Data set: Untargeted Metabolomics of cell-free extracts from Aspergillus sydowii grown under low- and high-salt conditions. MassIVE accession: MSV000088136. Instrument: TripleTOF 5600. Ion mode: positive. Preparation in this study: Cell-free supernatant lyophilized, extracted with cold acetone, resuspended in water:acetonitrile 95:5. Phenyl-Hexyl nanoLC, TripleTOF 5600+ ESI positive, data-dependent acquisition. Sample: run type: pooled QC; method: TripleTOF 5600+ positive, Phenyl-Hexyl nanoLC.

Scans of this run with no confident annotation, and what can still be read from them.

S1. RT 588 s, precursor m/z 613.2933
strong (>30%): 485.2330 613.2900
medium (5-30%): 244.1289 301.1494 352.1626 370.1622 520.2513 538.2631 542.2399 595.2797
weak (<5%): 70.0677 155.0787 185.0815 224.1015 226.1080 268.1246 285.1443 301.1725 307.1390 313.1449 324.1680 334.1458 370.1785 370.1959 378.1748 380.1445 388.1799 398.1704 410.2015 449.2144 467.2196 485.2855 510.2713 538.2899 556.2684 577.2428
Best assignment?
Ion C25H41N8O10+, likely [M+H]+ of C25H40N8O10; structure open. Likely class: Polypeptides. (p = 0.88).
Assigned peaks: 467.2196 = C15H31N8O9+ (C10H10O lost); 510.2713 = C22H36N7O7+ (C3H5NO3 lost); 520.2513 = C23H34N7O7+ (C2H7NO3 lost); 538.2631 = C23H36N7O8+ (C2H5NO2 lost); 542.2399 = C25H32N7O7+ (H9NO3 lost); 595.2797 = C25H39N8O9+ (H2O lost); 613.2900 = C25H41N8O10+ precursor

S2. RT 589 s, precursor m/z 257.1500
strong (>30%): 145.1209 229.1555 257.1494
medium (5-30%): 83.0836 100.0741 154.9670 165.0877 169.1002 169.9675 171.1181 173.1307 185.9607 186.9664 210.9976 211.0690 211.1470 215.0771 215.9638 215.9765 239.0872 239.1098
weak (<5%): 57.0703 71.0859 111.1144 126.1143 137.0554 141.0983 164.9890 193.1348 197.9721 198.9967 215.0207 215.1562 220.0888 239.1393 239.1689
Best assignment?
Ion C12H21N2O4+, likely [M+H]+ of C12H20N2O4; structure open. This scan alone may not settle the call. (p = 0.73).
Assigned peaks: 71.0859 = C5H11+ (C7H10N2O4 lost); 145.1209 = C8H17O2+ (C4H4N2O2 lost); 165.0877 = C5H13N2O4+ (C7H8 lost); 193.1348 = C11H17N2O+ (CH2O2 + H2O lost); 229.1555 = C11H21N2O3+ (CO lost); 239.1393 = C12H19N2O3+ (H2O lost); 257.1494 = C12H21N2O4+ precursor

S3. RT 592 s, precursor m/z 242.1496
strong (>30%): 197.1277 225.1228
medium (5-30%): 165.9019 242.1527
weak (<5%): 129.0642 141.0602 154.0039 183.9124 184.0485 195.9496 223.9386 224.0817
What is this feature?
Candidate ion formulas, none certain: C11H20N3O3+, score 0.95. The first would be C11H19N3O3 as [M+H]+. Assuming C11H20N3O3+: assigned ions: 225.1228 C11H17N2O3+, 197.1277 C10H17N2O2+. Losses from the precursor: NH3 to 225.1228, CH3NO to 197.1277.

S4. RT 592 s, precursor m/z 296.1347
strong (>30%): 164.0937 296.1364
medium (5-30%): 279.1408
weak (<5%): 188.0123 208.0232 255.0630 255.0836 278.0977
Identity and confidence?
Ion C12H18N5O4+, likely [M+H]+ of C12H17N5O4; structure open. (p = 0.76).
Chance of each structure for C12H17N5O4 [M+H]+: N6,N6-Dimethyladenosine, CN(C)c1ncnc2c1ncn2C1OC(CO)C(O)C1O, p=0.15; n6-ethyladenosine, CCNc1ncnc2c1ncn2C1OC(CO)C(O)C1O, p=0.04; none of these, p=0.81
Assigned peaks: 164.0937 = C7H10N5+ (C5H8O4 lost); 296.1364 = C12H18N5O4+ precursor

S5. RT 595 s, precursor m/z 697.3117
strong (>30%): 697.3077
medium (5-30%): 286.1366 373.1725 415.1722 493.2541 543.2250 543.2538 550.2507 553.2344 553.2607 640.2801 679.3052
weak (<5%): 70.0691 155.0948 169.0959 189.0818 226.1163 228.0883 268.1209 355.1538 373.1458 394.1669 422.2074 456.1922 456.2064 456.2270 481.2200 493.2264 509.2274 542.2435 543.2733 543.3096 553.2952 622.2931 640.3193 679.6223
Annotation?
Candidate ion formulas, none certain: C38H50O10P+, score 0.14. Losses from the precursor: H2O to 679.3052.

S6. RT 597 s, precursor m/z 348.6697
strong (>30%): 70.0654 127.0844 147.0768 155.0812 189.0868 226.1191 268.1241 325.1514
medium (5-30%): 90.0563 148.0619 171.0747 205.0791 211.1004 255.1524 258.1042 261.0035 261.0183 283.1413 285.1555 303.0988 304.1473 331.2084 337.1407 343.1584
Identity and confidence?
Fragments with one fitting formula: 90.0563 C3H8NO2+, 70.0654 C4H8N+. Commonly read as 70.0654 (proline immonium), though other structures fit.

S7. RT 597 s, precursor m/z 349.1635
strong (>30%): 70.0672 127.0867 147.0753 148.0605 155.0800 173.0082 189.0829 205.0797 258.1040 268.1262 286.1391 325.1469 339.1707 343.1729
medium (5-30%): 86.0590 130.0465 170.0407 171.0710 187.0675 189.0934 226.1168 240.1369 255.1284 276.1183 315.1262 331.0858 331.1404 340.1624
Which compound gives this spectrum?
Fragments with one fitting formula: 147.0753 C5H11N2O3+, 86.0590 C4H8NO+.

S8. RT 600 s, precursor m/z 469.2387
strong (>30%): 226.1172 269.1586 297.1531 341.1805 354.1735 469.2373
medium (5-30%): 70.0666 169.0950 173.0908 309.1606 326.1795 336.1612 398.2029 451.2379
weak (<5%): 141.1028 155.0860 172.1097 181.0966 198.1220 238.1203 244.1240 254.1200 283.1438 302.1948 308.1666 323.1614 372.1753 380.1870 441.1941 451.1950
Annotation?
Ion C20H33N6O7+, likely [M+H]+ of C20H32N6O7; structure open. (p = 0.94).
Chance of each structure for C20H32N6O7 [M+H]+: CC(N)C(=O)NCC(=O)N1CCCC1C(=O)NC(C)C(=O)NCC(=O)N1CCCC1C(=O)O (in silico), p=0.21; none of these, p=0.79
Assigned peaks: 244.1240 = C5H18N5O6+; 398.2029 = C17H28N5O6+ (C3H5NO lost); 469.2373 = C20H33N6O7+ precursor

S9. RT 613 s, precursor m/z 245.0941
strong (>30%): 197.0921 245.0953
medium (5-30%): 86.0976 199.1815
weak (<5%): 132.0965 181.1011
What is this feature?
Ion C10H17N2O3S+, likely [M+H]+ of C10H16N2O3S; structure open. This scan alone may not settle the call. (p = 0.88).
Chance of each structure for C10H16N2O3S [M+H]+: CSCCC1NC(=O)C2CC(O)CN2C1=O, p=0.35; CSCCC1N=C(O)C2CCC(O)N2C1=O (in silico), p=0.05; CSCCC1NC(=O)C2C(O)CCN2C1=O (in silico), p=0.03; none of these, p=0.57
Assigned peaks: 86.0976 = C5H12N+ (C5H5NO3S lost); 197.0921 = C9H13N2O3+ (CH4S lost); 245.0953 = C10H17N2O3S+ precursor

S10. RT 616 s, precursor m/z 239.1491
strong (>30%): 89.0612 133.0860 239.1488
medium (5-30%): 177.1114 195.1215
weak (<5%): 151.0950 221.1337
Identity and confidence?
[M+H]+ of C10H22O6, probably pentaethylene glycol, OCCOCCOCCOCCOCCO. Likely class: Organooxygen compounds. (p = 0.89).
Chance of each structure for C10H22O6 [M+H]+: pentaethylene glycol, OCCOCCOCCOCCOCCO, p=0.89; none of these, p=0.11
Assigned peaks: 133.0860 = C6H13O3+ from *CCOCCOCCO; 177.1114 = C8H17O4+ from *CCOCCOCCOCCO; 195.1215 = C8H19O5+ (C2H4O lost); 239.1488 = C10H23O6+ precursor

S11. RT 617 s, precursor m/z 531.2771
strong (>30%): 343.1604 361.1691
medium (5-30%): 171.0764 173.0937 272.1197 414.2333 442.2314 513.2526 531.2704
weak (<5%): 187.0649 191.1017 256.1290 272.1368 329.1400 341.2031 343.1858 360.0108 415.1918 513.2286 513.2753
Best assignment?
Ion C22H39N6O9+, likely [M+H]+ of C22H38N6O9; structure open. (p = 0.84).
Assigned peaks: 171.0764 = C7H11N2O3+; 343.1604 = C14H23N4O6+ (C8H16N2O3 lost); 343.1858 = C16H27N2O6+ (C6H12N4O3 lost); 414.2333 = C18H32N5O6+ (C4H7NO3 lost); 442.2314 = C19H32N5O7+ (C3H7NO2 lost)

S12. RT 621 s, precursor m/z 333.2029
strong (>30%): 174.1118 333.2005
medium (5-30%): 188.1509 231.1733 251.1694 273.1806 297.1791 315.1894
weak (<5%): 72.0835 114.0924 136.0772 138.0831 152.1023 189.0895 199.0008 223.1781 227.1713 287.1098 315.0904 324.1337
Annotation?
Best ion formula, uncertain: C15H29N2O6+. (p = 0.74).
Assigned peaks: 174.1118 = C8H16NO3+ (C7H13NO3 lost); 273.1806 = C13H25N2O4+ (C2H4O2 lost); 297.1791 = C15H25N2O4+ (2 H2O lost); 315.1894 = C15H27N2O5+ (H2O lost); 333.2005 = C15H29N2O6+ precursor

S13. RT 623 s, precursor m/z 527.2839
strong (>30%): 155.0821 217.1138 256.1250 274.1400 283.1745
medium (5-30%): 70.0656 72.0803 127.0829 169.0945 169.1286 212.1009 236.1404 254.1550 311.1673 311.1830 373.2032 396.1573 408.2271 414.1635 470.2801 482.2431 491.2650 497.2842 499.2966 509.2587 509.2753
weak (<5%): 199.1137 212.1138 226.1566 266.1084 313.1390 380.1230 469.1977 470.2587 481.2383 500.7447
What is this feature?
Candidate ion formulas, none certain: C29H37F2N4O3+, score 0.11. Losses from the precursor: H2O to 509.2753, 2 H2O to 491.2650. Fragments with one fitting formula: 72.0803 C4H10N+, 70.0656 C4H8N+.

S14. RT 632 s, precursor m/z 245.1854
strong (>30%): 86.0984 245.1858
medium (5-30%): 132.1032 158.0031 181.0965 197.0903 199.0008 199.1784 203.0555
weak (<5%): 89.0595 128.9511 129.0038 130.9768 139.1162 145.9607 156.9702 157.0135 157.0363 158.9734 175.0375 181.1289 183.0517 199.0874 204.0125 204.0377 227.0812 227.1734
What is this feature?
Ion C12H25N2O3+, likely [M+H]+ of C12H24N2O3; structure open.

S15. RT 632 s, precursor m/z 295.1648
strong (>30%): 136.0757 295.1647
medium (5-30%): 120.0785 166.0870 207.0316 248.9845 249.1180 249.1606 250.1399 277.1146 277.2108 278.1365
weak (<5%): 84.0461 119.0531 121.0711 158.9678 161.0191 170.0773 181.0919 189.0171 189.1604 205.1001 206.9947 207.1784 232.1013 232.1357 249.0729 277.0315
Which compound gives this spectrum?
Tentatively H-Tyr-Leu-OH, CC(C)CC(NC(=O)C(N)Cc1ccc(O)cc1)C(=O)O or a related isomer (C15H22N2O4, [M+H]+). (p = 0.58).
Chance of each structure for C15H22N2O4 [M+H]+: H-Tyr-Leu-OH, CC(C)CC(NC(=O)C(N)Cc1ccc(O)cc1)C(=O)O, p=0.20; none of these, p=0.80
Assigned peaks: 136.0757 = C8H10NO+ (C7H13NO3 lost); 166.0870 = C9H12NO2+ (C6H11NO2 lost); 249.1606 = C14H21N2O2+ (CH2O2 lost); 278.1365 = C15H20NO4+ (NH3 lost); 295.1647 = C15H23N2O4+ precursor
